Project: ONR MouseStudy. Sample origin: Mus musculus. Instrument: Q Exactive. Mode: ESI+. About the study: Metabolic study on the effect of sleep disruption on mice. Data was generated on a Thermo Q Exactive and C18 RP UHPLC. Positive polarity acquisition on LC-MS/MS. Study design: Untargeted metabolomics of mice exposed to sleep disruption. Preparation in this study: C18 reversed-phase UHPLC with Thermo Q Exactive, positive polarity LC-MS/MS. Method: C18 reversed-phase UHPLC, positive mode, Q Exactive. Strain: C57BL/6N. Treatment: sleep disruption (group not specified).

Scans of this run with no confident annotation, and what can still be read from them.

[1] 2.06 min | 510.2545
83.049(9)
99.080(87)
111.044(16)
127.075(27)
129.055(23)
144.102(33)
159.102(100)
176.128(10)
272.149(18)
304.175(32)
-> Ranked ion formulas (unconfirmed): C22H40NO12+ 0.50. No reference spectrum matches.

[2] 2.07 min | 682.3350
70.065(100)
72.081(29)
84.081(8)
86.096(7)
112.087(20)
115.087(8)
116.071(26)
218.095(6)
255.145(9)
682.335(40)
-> Low-mass fragments fit 116.071 C5H10NO2+, 115.087 C5H11N2O+, 86.096 C5H12N+, 84.081 C5H10N+, 72.081 C4H10N+, 70.065 C4H8N+. Often a marker: 70.065 (proline immonium); isomers are possible. No formula scored well. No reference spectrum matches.

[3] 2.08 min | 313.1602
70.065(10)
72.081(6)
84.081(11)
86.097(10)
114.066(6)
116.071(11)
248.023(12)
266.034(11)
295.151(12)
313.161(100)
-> Losses from the precursor: H2O to 295.151. Low-mass fragments fit 116.071 C5H10NO2+, 86.097 C5H12N+, 84.081 C5H10N+, 72.081 C4H10N+, 70.065 C4H8N+. Often a marker: 86.097 (leucine or isoleucine immonium), 84.081 (lysine or pipecolate immonium), 70.065 (proline immonium); isomers are possible. No formula scored well. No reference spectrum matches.

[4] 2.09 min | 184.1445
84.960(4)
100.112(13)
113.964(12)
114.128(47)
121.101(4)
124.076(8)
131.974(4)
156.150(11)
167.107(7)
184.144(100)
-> Tentative composition C9H18N3O+.
Chance of each structure for C9H17N3O [M+H]+: CCCCCC1C(=O)N=C(N)N1C (in silico): 12% | not listed: 88%
Peak assignments: 100.112 C6H14N+ loss of C3H4N2O | 114.128 C7H16N+ loss of C2H2N2O | 124.076 C7H10NO+ loss of C2H8N2 | 156.150 C8H18N3+ loss of CO | 184.144 C9H18N3O+ precursor

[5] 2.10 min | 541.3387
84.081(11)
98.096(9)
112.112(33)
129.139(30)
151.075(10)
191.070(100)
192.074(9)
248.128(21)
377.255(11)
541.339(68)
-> Likely formula C30H44N4O5 ([M+H]+, ion C30H45N4O5+).
Peak assignments: 84.081 C5H10N+ | 98.096 C6H12N+ | 112.112 C7H14N+ | 129.139 C7H17N2+ | 151.075 C9H11O2+ | 191.070 C11H11O3+ | 248.128 C14H18NO3+ | 377.255 C20H33N4O3+ loss of C10H12O2 | 541.339 C30H45N4O5+ precursor

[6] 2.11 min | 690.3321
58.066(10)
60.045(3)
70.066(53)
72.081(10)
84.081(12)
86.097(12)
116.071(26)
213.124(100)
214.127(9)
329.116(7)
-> Tentative composition C30H52N5O11S+. This scan alone may not settle the call.
Peak assignments: 58.066 C3H8N+ | 70.066 C4H8N+ | 72.081 C4H10N+ | 84.081 C5H10N+ | 86.097 C5H12N+ | 116.071 C5H10NO2+ | 213.124 C10H17N2O3+

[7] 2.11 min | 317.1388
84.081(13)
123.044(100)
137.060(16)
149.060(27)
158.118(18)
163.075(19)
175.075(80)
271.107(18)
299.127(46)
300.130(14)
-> Losses from the precursor: H2O to 299.127. Low-mass fragments fit 84.081 C5H10N+. Ranked ion formulas (unconfirmed): C12H22N4O4P+ 0.09. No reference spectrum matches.

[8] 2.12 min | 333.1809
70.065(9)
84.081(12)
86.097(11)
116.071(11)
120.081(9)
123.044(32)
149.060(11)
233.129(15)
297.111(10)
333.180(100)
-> Likely formula C18H24N2O4 ([M+H]+, ion C18H25N2O4+). Class: Carboxylic acids and derivatives. This scan alone may not settle the call.
Peak assignments: 70.065 C4H8N+ | 84.081 C5H10N+ | 86.097 C5H12N+ | 116.071 C5H10NO2+ | 120.081 C8H10N+ | 123.044 C7H7O2+ | 149.060 C9H9O2+ loss of C9H16N2O2 | 233.129 C13H17N2O2+ loss of C5H8O2 | 333.180 C18H25N2O4+ precursor

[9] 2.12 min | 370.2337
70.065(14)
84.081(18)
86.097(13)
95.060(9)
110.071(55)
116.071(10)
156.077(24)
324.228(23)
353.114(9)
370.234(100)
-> Tentative composition C18H32N3O5+. This scan alone may not settle the call.
Peak assignments: 70.065 C4H8N+ | 84.081 C5H10N+ | 86.097 C5H12N+ | 95.060 C5H7N2+ | 110.071 C5H8N3+ | 116.071 C5H10NO2+ | 156.077 C6H10N3O2+ | 324.228 C17H30N3O3+ loss of CH2O2 | 370.234 C18H32N3O5+ precursor

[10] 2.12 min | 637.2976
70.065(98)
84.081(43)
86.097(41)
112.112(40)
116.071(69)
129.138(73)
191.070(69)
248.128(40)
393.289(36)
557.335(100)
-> Losses from the precursor: HPO3 to 557.335. Low-mass fragments fit 129.138 C7H17N2+, 116.071 C5H10NO2+, 112.112 C7H14N+, 86.097 C5H12N+, 84.081 C5H10N+, 70.065 C4H8N+. Often a marker: 86.097 (leucine or isoleucine immonium), 84.081 (lysine or pipecolate immonium), 70.065 (proline immonium); isomers are possible. No formula scored well. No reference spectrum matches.

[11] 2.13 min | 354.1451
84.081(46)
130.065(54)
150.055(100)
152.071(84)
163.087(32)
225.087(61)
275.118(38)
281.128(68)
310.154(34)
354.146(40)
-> Likely formula C19H19N3O4 ([M+H]+, ion C19H20N3O4+).
Chance of each structure for C19H19N3O4 [M+H]+: Cc1ncc(CO)c(C2NC(C(=O)O)Cc3c2[nH]c2ccccc32)c1O: 46% | Cc1ncc(CO)c(C=NC(Cc2c[nH]c3ccccc23)C(=O)O)c1O: 9% | O=C(O)C1=CC(=CC=NC(Cc2c[nH]c3ccccc23)C(=O)O)CCN1: 3% | not listed: 42%
Peak assignments: 84.081 C5H10N+ | 130.065 C9H8N+ | 150.055 C8H8NO2+ | 152.071 C8H10NO2+ | 163.087 C9H11N2O+ loss of C10H9NO3 | 225.087 C10H13N2O4+ loss of C9H7N | 275.118 C18H15N2O+ loss of CH5NO3 | 281.128 C17H17N2O2+ loss of C2H3NO2 | 310.154 C18H20N3O2+ loss of CO2 | 354.146 C19H20N3O4+ precursor

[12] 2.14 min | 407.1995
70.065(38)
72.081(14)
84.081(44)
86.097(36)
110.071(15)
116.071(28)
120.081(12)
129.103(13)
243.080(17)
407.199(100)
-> Low-mass fragments fit 129.103 C6H13N2O+, 120.081 C8H10N+, 116.071 C5H10NO2+, 86.097 C5H12N+, 84.081 C5H10N+, 72.081 C4H10N+, 70.065 C4H8N+. Often a marker: 120.081 (phenylalanine immonium), 86.097 (leucine or isoleucine immonium), 84.081 (lysine or pipecolate immonium); isomers are possible. Ranked ion formulas (unconfirmed): C21H31N2O4S+ 0.29. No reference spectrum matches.

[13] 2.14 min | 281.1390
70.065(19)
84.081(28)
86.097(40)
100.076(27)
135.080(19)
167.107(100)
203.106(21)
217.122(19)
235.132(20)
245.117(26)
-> Losses from the precursor: 2 H2O to 245.117, CH2O2 + H2O to 217.122, C6H10O4 to 135.080. Low-mass fragments fit 86.097 C5H12N+, 84.081 C5H10N+, 70.065 C4H8N+. Often a marker: 86.097 (leucine or isoleucine immonium), 84.081 (lysine or pipecolate immonium), 70.065 (proline immonium); isomers are possible. No formula scored well. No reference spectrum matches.

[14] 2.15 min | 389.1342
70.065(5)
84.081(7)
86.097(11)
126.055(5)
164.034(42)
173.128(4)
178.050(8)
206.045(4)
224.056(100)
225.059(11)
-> Likely formula C19H20N2O7 ([M+H]+, ion C19H21N2O7+). Class: Carboxylic acids and derivatives. This scan alone may not settle the call.
Peak assignments: 70.065 C4H8N+ | 84.081 C5H10N+ | 86.097 C5H12N+ | 126.055 C6H8NO2+ | 164.034 C8H6NO3+ | 178.050 C9H8NO3+ | 224.056 C10H10NO5+ loss of C9H11NO2

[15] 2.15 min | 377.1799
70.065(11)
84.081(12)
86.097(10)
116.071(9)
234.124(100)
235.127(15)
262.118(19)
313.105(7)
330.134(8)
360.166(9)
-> Tentatively Asn-Phe-Pro, NC(=O)CC(N)C(=O)NC(Cc1ccccc1)C(=O)N1CCCC1C(=O)O or a related isomer (C18H24N4O5, [M+H]+).
Chance of each structure for C18H24N4O5 [M+H]+: Asn-Phe-Pro, NC(=O)CC(N)C(=O)NC(Cc1ccccc1)C(=O)N1CCCC1C(=O)O: 41% | Phe-Asn-Pro, NC(=O)CC(NC(=O)C(N)Cc1ccccc1)C(=O)N1CCCC1C(=O)O: 11% | NCC(=O)NCC(=O)NC(Cc1ccccc1)C(=O)N1CCCC1C(=O)O: 7% | not listed: 41%
Peak assignments: 70.065 C4H8N+ | 84.081 C5H10N+ | 86.097 C5H12N+ | 116.071 C5H10NO2+ | 234.124 C12H16N3O2+ loss of C6H9NO3 | 262.118 C13H16N3O3+ loss of C5H9NO2

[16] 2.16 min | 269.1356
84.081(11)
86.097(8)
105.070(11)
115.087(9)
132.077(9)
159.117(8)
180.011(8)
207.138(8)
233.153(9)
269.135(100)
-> Low-mass fragments fit 159.117 C12H15+, 115.087 C5H11N2O+, 105.070 C8H9+, 86.097 C5H12N+, 84.081 C5H10N+. Often a marker: 86.097 (leucine or isoleucine immonium), 84.081 (lysine or pipecolate immonium); isomers are possible. No formula scored well. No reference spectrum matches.

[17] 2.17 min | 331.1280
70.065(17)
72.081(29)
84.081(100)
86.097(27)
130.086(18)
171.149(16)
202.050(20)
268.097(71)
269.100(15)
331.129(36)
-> Tentative composition C17H19N2O5+. This ion alone may not settle the call.
Peak assignments: 70.065 C4H8N+ | 72.081 C4H10N+ | 84.081 C5H10N+ | 86.097 C5H12N+ | 130.086 C6H12NO2+ | 202.050 C11H8NO3+ loss of C6H11NO2 | 268.097 C16H14NO3+ loss of CH5NO2 | 331.129 C17H19N2O5+ precursor

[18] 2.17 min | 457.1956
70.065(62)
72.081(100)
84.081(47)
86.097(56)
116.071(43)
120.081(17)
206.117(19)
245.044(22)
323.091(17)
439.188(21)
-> Low-mass fragments fit 120.081 C8H10N+, 116.071 C5H10NO2+, 86.097 C5H12N+, 84.081 C5H10N+, 72.081 C4H10N+, 70.065 C4H8N+. Often a marker: 120.081 (phenylalanine immonium), 86.097 (leucine or isoleucine immonium), 84.081 (lysine or pipecolate immonium); isomers are possible. Ranked ion formulas (unconfirmed): C24H29N2O7+ 0.42. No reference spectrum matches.

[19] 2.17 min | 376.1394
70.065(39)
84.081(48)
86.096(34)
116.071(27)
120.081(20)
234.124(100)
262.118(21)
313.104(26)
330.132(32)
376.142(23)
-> Composition C19H22NO7+; not identified further. This scan alone may not settle the call.
Peak assignments: 70.065 C4H8N+ | 84.081 C5H10N+ | 86.096 C5H12N+ | 116.071 C5H10NO2+ | 120.081 C8H10N+ | 234.124 C14H18O3+• | 262.118 C15H18O4+• | 330.132 C18H20NO5+ loss of CH2O2 | 376.142 C19H22NO7+ precursor

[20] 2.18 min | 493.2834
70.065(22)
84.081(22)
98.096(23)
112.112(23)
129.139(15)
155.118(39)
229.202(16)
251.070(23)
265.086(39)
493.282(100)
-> Tentatively O=C1C2c3cc(ccc3OC2c2ccc(O)cc2)C2CC(O)=NCCCN1CCCCNCCCN2 or a related isomer (C28H36N4O4, [M+H]+).
Chance of each structure for C28H36N4O4 [M+H]+: O=C1C2c3cc(ccc3OC2c2ccc(O)cc2)C2CC(O)=NCCCN1CCCCNCCCN2: 37% | O=C1CC2NCCCNCCCCN(CCCN1)C(=O)C=Cc1ccc(O)c(c1)Oc1ccc2cc1: 6% | O=C1CC2NCCCCNCCCN(CCCN1)C(=O)C1c3cc2ccc3OC1c1ccc(O)cc1: 4% | O=C1CC2NCCCNCCCCN(CCCN1)C(=O)C1c3c(cccc32)OC1c1ccc(O)cc1: 4% | not listed: 49%
Peak assignments: 70.065 C4H8N+ | 84.081 C5H10N+ | 98.096 C6H12N+ | 112.112 C7H14N+ | 129.139 C7H17N2+ | 155.118 C8H15N2O+ | 229.202 C11H25N4O+ | 251.070 C16H11O3+ | 265.086 C17H13O3+ | 493.282 C28H37N4O4+ precursor

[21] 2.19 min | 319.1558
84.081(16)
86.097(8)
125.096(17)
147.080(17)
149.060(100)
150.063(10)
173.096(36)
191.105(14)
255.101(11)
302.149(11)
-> Low-mass fragments fit 86.097 C5H12N+, 84.081 C5H10N+. Often a marker: 84.081 (lysine or pipecolate immonium); isomers are possible. No formula scored well. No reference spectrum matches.

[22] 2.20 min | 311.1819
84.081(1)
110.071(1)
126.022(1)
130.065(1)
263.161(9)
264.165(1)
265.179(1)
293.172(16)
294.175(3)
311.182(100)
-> Tentative composition C15H28NaO5+.
Peak assignments: 263.161 C14H24NaO3+ loss of CH4O2 | 265.179 C14H26NaO3+ loss of CH2O2 | 293.172 C15H26NaO4+ loss of H2O | 311.182 C15H28NaO5+ precursor

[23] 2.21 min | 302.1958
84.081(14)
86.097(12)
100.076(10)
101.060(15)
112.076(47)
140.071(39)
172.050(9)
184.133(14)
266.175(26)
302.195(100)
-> Likely formula C15H27NO5 ([M+H]+, ion C15H28NO5+).
Peak assignments: 84.081 C5H10N+ | 86.097 C5H12N+ | 100.076 C5H10NO+ | 101.060 C5H9O2+ | 112.076 C6H10NO+ loss of C9H18O4 | 140.071 C7H10NO2+ loss of C8H18O3 | 184.133 C10H18NO2+ loss of C5H10O3 | 266.175 C15H24NO3+ loss of 2 H2O | 302.195 C15H28NO5+ precursor

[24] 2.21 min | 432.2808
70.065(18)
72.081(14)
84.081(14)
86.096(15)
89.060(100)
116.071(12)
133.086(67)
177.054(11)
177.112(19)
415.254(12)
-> Likely Nonaethylene glycol, OCCOCCOCCOCCOCCOCCOCCOCCOCCO (C18H38O10, [M+NH4]+). Class: Organooxygen compounds.
Chance of each structure for C18H38O10 [M+NH4]+: Nonaethylene glycol, OCCOCCOCCOCCOCCOCCOCCOCCOCCO: 82% | not listed: 18%
Peak assignments: 89.060 C4H9O2+ from *CCOCCO | 177.054 C10H9O3+ | 177.112 C8H17O4+ from *CCOCCOCCOCCO | 415.254 C18H39O10+ loss of NH3

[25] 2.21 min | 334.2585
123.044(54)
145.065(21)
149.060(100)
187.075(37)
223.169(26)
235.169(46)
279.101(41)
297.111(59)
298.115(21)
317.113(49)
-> Tentative composition C17H36NO5+.
Peak assignments: 123.044 C7H7O2+ | 145.065 C10H9O+ loss of C7H27NO4 | 149.060 C9H9O2+ loss of C8H27NO3 | 223.169 C14H23O2+ loss of C3H13NO3 | 235.169 C15H23O2+ loss of C2H13NO3

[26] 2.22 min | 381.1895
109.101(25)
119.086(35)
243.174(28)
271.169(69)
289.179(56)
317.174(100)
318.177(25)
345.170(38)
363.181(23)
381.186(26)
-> Losses from the precursor: H2O to 363.181, 2 H2O to 345.170, CH2O2 + H2O to 317.174. Low-mass fragments fit 119.086 C9H11+, 109.101 C8H13+. No formula scored well. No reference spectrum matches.

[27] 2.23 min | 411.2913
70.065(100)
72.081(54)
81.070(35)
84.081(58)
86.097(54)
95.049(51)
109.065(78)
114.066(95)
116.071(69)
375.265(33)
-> Low-mass fragments fit 116.071 C5H10NO2+, 86.097 C5H12N+, 84.081 C5H10N+, 81.070 C6H9+, 72.081 C4H10N+, 70.065 C4H8N+. Often a marker: 86.097 (leucine or isoleucine immonium), 84.081 (lysine or pipecolate immonium), 70.065 (proline immonium); isomers are possible. No formula scored well. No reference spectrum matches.

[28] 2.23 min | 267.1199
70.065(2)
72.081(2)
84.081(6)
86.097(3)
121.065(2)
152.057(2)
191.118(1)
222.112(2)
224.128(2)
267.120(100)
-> Low-mass fragments fit 86.097 C5H12N+, 84.081 C5H10N+, 72.081 C4H10N+, 70.065 C4H8N+. Often a marker: 86.097 (leucine or isoleucine immonium), 84.081 (lysine or pipecolate immonium), 70.065 (proline immonium); isomers are possible. No formula scored well. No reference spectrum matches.

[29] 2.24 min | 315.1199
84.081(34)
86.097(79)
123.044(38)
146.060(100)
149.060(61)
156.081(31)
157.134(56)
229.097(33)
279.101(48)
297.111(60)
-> Reads as calcium adduct ion (CaC12H23N2O5+).

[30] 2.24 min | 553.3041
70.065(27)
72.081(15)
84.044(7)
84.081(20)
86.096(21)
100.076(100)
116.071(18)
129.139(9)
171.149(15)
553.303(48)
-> Low-mass fragments fit 129.139 C7H17N2+, 116.071 C5H10NO2+, 86.096 C5H12N+, 84.081 C5H10N+, 84.044 C4H6NO+, 72.081 C4H10N+, 70.065 C4H8N+. Often a marker: 86.096 (leucine or isoleucine immonium), 84.081 (lysine or pipecolate immonium), 70.065 (proline immonium); isomers are possible. No formula scored well. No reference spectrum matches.

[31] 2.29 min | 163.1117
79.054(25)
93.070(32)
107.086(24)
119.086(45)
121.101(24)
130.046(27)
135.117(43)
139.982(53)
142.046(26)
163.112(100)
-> Composition C11H15O+; not identified further.
Peak assignments: 79.054 C6H7+ loss of C5H8O | 93.070 C7H9+ loss of C4H6O | 107.086 C8H11+ loss of C3H4O | 119.086 C9H11+ loss of C2H4O | 135.117 C10H15+ loss of CO | 163.112 C11H15O+ precursor

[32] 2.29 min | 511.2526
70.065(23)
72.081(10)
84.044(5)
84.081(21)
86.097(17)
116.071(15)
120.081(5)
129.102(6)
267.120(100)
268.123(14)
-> Low-mass fragments fit 116.071 C5H10NO2+, 86.097 C5H12N+, 84.081 C5H10N+, 84.044 C4H6NO+, 72.081 C4H10N+, 70.065 C4H8N+. Often a marker: 86.097 (leucine or isoleucine immonium), 84.081 (lysine or pipecolate immonium), 70.065 (proline immonium); isomers are possible. No formula scored well. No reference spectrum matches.

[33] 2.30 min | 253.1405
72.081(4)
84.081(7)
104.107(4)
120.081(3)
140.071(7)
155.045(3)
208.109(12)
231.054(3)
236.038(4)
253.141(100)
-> Low-mass fragments fit 120.081 C8H10N+, 104.107 C5H14NO+, 84.081 C5H10N+, 72.081 C4H10N+. Often a marker: 120.081 (phenylalanine immonium), 104.107 (choline), 84.081 (lysine or pipecolate immonium); isomers are possible. No formula scored well. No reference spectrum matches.

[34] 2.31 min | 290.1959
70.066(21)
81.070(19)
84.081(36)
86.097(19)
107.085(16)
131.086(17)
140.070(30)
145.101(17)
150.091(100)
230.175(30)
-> Likely formula C14H27NO5 ([M+H]+, ion C14H28NO5+). This scan alone may not settle the call.
Peak assignments: 70.066 C4H8N+ | 81.070 C6H9+ | 84.081 C5H10N+ | 86.097 C5H12N+ | 107.085 C8H11+ loss of C6H17NO5 | 131.086 C10H11+ loss of C4H17NO5 | 140.070 C7H10NO2+ loss of C7H18O3 | 145.101 C11H13+ loss of C3H15NO5 | 150.091 C9H12NO+ loss of C5H16O4 | 230.175 C12H24NO3+ loss of C2H4O2
